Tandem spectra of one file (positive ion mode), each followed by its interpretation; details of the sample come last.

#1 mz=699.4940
699.4922 999 C37H73NaO8P+ (precursor)
601.5189 196 C37H70NaO4+ loss of H3PO4
579.5348 147 C35H72NaO4+
697.2568 8
Interpretation: Ion C37H73NaO8P+, likely [M+Na]+ of C37H73O8P; structure open. Class: Glycerophospholipids. A better scan would help confirm this. Estimated probability 0.92. RT 567 s.

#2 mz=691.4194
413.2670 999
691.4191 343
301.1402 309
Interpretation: Composition C40H60NaO8+; not identified further. A better scan would help confirm this. Estimated probability 0.91. RT 684 s.

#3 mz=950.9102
950.9117 999 C60H120NO6+ (precursor)
102.1286 159
102.0926 14
579.5361 9 C37H71O4+
933.6001 6
100.1124 6
890.9055 5
60.0855 5
Interpretation: Tentative composition C60H120NO6+. A better scan would help confirm this. Estimated probability 0.75. RT 658 s.

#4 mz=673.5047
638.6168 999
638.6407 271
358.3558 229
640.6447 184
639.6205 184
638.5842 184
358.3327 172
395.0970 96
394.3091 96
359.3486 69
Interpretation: Likely inorganic or metal-containing ion. Estimated probability 0.80. RT 558 s.

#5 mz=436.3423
436.3414 999 C26H46NO4+ (precursor)
391.2838 567 C24H39O4+ loss of C2H7N
149.0224 437 C8H5O3+
377.1234 102
167.0341 89 C8H7O4+
279.1618 71 C16H23O4+
419.3074 60
261.0406 50
261.1429 38
395.0961 31
113.1313 25 C8H17+
71.0864 23 C5H11+
Interpretation: Ion C26H46NO4+, likely [M+NH4]+ of C26H42O4; structure open. Class: Benzene and substituted derivatives. A better scan would help confirm this. Estimated probability 0.88. RT 652 s.

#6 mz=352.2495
74.0977 999 C4H12N+
352.2475 510 C20H34NO4+ (precursor)
Interpretation: Composition C20H34NO4+; not identified further. A better scan would help confirm this. Estimated probability 0.95. RT 700 s.

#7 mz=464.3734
464.3763 999 C28H50NO4+ (precursor)
74.0979 662 C4H12N+
447.1268 65
429.0922 53
447.1094 39
341.0266 31
343.0219 26
88.1113 22
Interpretation: Tentative composition C28H50NO4+. Class: Steroids and steroid derivatives. Estimated probability 0.76. RT 578 s.

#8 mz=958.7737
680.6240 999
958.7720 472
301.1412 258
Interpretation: Tentative composition C56H105NNaO9+. Another ion of the same compound would help confirm this. Estimated probability 0.65. RT 559 s.

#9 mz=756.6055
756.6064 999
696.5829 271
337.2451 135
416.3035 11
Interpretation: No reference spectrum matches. Tentative formulas, best first: C43H82NO9+ (score 0.09, explains 100%). Losses from the precursor: C2H4O2 to 696.5829. RT 559 s.

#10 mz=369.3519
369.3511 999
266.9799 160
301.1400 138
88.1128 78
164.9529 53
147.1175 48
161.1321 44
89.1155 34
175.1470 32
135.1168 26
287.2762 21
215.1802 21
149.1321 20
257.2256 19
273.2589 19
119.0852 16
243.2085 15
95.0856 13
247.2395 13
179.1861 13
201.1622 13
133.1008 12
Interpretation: Composition C27H45+; not identified further. RT 690 s.

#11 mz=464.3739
464.3732 999 C28H50NO4+ (precursor)
74.0979 627 C4H12N+
447.1260 48
429.0868 36
343.0143 32
447.1021 23
431.0927 21
149.0243 20
Interpretation: Tentative composition C28H50NO4+. Class: Steroids and steroid derivatives. Estimated probability 0.76. RT 679 s.

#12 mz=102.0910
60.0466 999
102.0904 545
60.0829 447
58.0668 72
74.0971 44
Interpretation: Tentative composition C5H12NO+. RT 574 s.

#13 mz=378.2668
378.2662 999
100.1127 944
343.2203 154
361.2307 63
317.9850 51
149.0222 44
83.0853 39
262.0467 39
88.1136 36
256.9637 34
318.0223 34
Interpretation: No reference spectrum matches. Tentative formulas, best first: C19H40NO4S+ (score 0.45, explains 57%); C22H36NO4+ (score 0.14, explains 41%). By mass alone: 100.1127 C6H14N+. RT 750 s.

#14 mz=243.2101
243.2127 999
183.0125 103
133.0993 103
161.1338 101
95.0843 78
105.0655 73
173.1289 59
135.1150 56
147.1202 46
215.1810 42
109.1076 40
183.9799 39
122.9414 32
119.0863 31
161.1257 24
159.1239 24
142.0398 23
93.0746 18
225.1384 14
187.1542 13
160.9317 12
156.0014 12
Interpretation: Tentative composition C18H27+. A better scan would help confirm this. RT 670 s.

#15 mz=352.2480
74.0979 999 C4H12N+
352.2494 561 C20H34NO4+ (precursor)
Interpretation: Composition C20H34NO4+; not identified further. A better scan would help confirm this. Estimated probability 0.95. RT 742 s.

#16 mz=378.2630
100.1123 999 C6H14N+
378.2640 973 C22H36NO4+ (precursor)
343.2357 174
361.0833 119
343.3049 116
257.9715 93
343.1870 89
317.9648 69
297.0082 66
204.9751 59
318.0320 56
361.2598 55
149.0249 53
311.0318 51
279.1540 48
361.3070 46
175.0368 45
83.0904 44
218.0546 43
257.9636 39
333.9728 35
256.9669 35
Interpretation: Tentative composition C22H36NO4+. Estimated probability 0.54. RT 702 s.

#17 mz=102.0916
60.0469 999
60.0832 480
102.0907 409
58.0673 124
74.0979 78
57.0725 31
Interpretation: Tentative composition C5H12NO+. RT 705 s.

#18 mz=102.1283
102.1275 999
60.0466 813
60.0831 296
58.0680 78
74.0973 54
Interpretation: Tentative composition C6H16N+. RT 662 s.

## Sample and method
Organism or sample type: Mus musculus
Sample metadata: material: lipid standards; run type: standard; strain: C57BL/6
Project: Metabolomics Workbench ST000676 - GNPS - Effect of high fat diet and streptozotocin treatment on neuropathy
Tags: Metabolomics Workbench, ST000676, MS analysis
